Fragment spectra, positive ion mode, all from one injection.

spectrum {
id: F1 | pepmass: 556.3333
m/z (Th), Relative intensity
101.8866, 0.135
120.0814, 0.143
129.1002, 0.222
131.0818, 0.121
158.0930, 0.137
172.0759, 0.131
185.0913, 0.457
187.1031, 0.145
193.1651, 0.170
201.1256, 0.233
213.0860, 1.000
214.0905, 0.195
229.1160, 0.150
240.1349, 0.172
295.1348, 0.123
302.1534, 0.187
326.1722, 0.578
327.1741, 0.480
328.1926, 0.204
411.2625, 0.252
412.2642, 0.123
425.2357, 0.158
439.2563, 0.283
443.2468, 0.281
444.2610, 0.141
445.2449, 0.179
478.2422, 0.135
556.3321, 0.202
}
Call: Best ion formula, uncertain: C26H46N5O8+. tR 226 s.
Peak assignments: 556.3321 C26H46N5O8+ precursor; 478.2422 C23H34N4O7+•; 445.2449 C23H33N4O5+; 439.2563 C21H35N4O6+; 326.1722 C15H24N3O5+; 295.1348 C19H19O3+; 240.1349 C11H18N3O3+; 213.0860 C7H11N5O3+•; 201.1256 C12H15N3+•; 185.0913 C6H11N5O2+•; 172.0759 C11H10NO+; 158.0930 C6H12N3O2+; 131.0818 C5H11N2O2+; 120.0814 C8H10N+

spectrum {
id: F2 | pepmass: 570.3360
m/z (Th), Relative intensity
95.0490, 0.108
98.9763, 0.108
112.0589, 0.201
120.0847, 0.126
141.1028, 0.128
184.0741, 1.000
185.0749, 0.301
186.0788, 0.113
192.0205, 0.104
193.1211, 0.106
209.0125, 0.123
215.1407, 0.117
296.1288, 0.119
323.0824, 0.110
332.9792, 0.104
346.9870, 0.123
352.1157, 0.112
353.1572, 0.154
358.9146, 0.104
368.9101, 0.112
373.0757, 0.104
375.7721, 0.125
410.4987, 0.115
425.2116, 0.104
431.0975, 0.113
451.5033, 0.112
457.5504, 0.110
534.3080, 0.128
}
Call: Low-mass fragments fit 141.1028 C7H13N2O+. tR 255 s.

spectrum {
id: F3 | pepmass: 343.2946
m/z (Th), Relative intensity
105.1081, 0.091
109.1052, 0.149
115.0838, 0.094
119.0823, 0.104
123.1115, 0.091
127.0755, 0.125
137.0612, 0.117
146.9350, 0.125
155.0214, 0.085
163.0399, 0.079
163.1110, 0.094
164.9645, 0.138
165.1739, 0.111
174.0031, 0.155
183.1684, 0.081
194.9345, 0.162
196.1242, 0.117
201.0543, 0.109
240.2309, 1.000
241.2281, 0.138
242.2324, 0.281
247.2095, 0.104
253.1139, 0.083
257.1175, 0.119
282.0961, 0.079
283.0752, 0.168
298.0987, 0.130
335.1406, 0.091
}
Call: Best ion formula, uncertain: C19H39N2O3+. Much of the strong signal is not assigned to this ion. tR 323 s.

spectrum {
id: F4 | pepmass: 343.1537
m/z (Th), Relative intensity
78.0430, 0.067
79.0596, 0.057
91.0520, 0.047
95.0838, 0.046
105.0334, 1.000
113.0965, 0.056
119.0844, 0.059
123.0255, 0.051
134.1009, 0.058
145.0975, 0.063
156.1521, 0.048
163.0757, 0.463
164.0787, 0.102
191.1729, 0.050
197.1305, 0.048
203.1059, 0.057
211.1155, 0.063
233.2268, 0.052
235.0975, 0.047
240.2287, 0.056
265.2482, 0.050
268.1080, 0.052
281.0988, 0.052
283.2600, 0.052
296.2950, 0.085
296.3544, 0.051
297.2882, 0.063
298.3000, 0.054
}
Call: Likely Di(propylene glycol) dibenzoate, CC(COCC(C)OC(=O)c1ccccc1)OC(=O)c1ccccc1 or a close isomer (C20H22O5, [M+H]+). tR 431 s.
Chance of each structure for C20H22O5 [M+H]+: Di(propylene glycol) dibenzoate, CC(COCC(C)OC(=O)c1ccccc1)OC(=O)c1ccccc1, p=0.43; 3-(2-benzoyloxypropoxy)propyl benzoate, CC(COCCCOC(=O)c1ccccc1)OC(=O)c1ccccc1, p=0.10; 2-(2-benzoyloxypropoxy)propyl benzoate, CC(COC(=O)c1ccccc1)OCC(C)OC(=O)c1ccccc1, p=0.09; something else, p=0.38
Peak assignments: 235.0975 C13H15O4+; 163.0757 C10H11O2+; 113.0965 C7H13O+; 105.0334 C7H5O+

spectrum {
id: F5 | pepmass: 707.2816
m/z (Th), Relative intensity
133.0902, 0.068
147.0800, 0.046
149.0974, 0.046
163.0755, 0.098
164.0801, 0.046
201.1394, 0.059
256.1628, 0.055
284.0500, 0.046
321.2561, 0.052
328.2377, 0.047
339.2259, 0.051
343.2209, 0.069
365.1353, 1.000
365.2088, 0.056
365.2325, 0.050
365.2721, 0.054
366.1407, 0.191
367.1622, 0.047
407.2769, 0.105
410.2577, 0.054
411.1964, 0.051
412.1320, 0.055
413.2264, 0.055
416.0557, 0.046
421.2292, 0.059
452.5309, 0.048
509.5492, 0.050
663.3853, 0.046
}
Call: Tentatively Di(propylene glycol) dibenzoate, CC(COCC(C)OC(=O)c1ccccc1)OC(=O)c1ccccc1 or a related isomer (C20H22O5, [2M+Na]+). This ion alone may not settle the call. tR 435 s.
Peak assignments: 411.1964 C28H27O3+; 367.1622 C15H27O10+; 365.2325 C21H33O5+; 365.2088 C22H30NaO3+; 365.1353 C20H22NaO5+; 163.0755 C10H11O2+; 147.0800 C10H11O+

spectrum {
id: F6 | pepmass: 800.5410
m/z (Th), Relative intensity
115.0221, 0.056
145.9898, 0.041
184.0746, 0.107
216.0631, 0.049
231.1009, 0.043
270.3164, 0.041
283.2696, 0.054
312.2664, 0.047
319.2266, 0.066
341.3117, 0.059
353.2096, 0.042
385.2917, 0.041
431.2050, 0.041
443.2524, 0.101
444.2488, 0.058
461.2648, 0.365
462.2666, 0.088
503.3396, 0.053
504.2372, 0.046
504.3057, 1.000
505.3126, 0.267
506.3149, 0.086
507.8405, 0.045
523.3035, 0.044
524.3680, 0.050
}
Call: Best ion formula, uncertain: C41H80NNaO10P+. This ion alone may not settle the call. tR 446 s.
Peak assignments: 504.3057 C23H48NNaO7P+; 444.2488 C20H40NNaO6P+; 385.2917 C20H42NaO5+; 319.2266 C20H31O3+; 312.2664 C20H35NNa+; 270.3164 C18H40N+; 231.1009 C14H15O3+

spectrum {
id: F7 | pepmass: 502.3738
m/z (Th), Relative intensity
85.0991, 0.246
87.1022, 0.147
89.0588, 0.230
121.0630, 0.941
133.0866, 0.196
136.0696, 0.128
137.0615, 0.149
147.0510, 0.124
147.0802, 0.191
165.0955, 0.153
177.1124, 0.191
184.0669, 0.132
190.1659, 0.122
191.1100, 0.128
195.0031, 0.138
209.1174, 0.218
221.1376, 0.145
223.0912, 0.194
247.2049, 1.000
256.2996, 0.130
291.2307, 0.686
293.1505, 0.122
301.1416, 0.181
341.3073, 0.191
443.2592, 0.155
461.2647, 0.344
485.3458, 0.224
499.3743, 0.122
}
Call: The ion is C27H52NO7+. Much of the strong signal is not assigned to this ion. tR 449 s.

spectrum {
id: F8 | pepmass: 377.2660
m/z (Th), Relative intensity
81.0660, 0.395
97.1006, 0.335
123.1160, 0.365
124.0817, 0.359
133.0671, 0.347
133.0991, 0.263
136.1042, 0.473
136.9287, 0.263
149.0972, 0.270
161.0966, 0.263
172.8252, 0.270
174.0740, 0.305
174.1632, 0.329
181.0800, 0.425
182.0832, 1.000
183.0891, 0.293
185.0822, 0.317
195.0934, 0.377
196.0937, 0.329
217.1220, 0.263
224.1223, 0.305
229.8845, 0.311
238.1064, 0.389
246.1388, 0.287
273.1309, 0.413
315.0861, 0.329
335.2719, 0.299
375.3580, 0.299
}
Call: Low-mass fragments fit 97.1006 C7H13+. tR 487 s.

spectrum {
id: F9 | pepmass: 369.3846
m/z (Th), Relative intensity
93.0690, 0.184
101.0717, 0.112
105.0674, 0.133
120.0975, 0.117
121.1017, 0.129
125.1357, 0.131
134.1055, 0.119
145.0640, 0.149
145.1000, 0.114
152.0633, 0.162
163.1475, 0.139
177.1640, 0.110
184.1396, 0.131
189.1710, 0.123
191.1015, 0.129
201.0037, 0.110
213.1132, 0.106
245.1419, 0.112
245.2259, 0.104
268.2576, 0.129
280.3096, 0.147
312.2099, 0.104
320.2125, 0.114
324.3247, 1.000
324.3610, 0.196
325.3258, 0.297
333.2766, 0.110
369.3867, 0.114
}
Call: Best ion formula, uncertain: C23H49N2O+. A better scan would help confirm this. tR 490 s.

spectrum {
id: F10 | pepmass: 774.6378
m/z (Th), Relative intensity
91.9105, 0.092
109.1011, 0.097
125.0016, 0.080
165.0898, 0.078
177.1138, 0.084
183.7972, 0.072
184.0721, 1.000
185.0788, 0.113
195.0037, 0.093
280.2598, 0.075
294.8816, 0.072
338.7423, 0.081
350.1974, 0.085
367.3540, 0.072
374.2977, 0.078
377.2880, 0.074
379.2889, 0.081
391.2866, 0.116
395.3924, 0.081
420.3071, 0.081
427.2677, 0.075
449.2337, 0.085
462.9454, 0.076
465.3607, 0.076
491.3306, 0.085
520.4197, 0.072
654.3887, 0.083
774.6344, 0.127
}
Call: Best ion formula, uncertain: C44H89NO7P+. tR 491 s.

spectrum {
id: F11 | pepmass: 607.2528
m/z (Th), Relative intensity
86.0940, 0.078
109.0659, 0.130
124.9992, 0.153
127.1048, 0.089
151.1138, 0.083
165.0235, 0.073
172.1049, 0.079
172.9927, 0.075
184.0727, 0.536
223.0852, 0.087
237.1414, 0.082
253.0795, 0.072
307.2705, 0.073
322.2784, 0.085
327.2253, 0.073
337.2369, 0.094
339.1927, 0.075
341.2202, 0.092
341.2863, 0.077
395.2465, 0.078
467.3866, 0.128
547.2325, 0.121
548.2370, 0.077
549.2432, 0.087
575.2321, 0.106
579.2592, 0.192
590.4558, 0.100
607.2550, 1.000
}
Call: Losses from the precursor: CO to 579.2592, C2H4O2 to 547.2325. tR 492 s.

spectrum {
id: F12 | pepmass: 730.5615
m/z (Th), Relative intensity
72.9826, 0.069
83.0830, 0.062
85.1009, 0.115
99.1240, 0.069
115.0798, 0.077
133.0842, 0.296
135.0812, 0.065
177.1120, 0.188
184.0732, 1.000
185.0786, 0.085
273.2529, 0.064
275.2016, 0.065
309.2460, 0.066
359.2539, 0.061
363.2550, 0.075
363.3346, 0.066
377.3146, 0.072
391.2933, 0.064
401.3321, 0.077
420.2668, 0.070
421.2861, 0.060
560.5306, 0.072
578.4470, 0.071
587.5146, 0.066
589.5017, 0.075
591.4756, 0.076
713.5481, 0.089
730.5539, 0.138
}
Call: Low-mass fragments fit 135.0812 C9H11O+, 85.1009 C6H13+. tR 529 s.

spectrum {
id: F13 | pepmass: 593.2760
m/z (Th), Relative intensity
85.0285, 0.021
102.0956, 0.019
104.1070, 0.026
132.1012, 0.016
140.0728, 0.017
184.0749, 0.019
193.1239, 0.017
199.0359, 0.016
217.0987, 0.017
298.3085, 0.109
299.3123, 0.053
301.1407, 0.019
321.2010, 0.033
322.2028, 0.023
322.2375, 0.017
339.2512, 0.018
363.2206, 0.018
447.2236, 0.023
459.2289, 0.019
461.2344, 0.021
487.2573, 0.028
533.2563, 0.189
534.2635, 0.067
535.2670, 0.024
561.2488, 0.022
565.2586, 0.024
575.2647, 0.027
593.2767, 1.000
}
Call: Best ion formula, uncertain: C35H37N4O5+. tR 534 s.
Peak assignments: 593.2767 C35H37N4O5+ precursor; 575.2647 C35H35N4O4+ loss of H2O; 565.2586 C34H35N3O5+•; 561.2488 C34H33N4O4+ loss of CH4O; 533.2563 C33H33N4O3+ loss of C2H4O2; 461.2344 C30H29N4O+; 459.2289 C28H31N2O4+; 322.2028 C18H28NO4+; 199.0359 C7H7N2O5+; 132.1012 C6H14NO2+; 104.1070 C5H14NO+; 85.0285 C4H5O2+

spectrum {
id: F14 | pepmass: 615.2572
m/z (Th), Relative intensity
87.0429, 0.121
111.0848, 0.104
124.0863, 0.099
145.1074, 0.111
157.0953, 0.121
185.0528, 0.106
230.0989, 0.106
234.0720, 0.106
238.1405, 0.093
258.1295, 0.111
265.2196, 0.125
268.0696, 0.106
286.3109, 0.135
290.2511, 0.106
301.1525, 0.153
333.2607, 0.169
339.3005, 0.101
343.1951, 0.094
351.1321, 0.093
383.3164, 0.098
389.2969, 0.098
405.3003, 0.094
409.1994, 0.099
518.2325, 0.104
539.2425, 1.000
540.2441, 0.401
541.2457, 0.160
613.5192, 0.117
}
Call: Best ion formula, uncertain: C35H36N4NaO5+. This ion alone may not settle the call. tR 538 s.
Peak assignments: 351.1321 C18H20N2NaO4+; 268.0696 C12H11N3NaO3+; 238.1405 C8H20N3O5+; 234.0720 C8H11N4NaO3+•; 185.0528 C5H10N2NaO4+; 157.0953 C5H14N2NaO2+; 124.0863 C6H10N3+

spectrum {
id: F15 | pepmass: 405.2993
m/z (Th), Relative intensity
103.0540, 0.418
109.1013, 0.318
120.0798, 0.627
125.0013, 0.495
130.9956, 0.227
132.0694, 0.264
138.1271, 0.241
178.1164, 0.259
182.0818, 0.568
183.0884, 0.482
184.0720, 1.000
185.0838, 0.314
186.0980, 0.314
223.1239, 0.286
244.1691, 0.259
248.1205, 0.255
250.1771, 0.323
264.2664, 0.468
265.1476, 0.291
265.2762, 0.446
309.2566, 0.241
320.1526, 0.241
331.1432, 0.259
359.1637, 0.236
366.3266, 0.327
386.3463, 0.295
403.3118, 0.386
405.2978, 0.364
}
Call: Low-mass fragments fit 138.1271 C9H16N+, 109.1013 C8H13+, 103.0540 C8H7+. tR 540 s.

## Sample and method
Study organism: Homo sapiens
MS platform: maXis
Material: fermented food
Food sample: FF5
Project: CF Sputum vs. Food
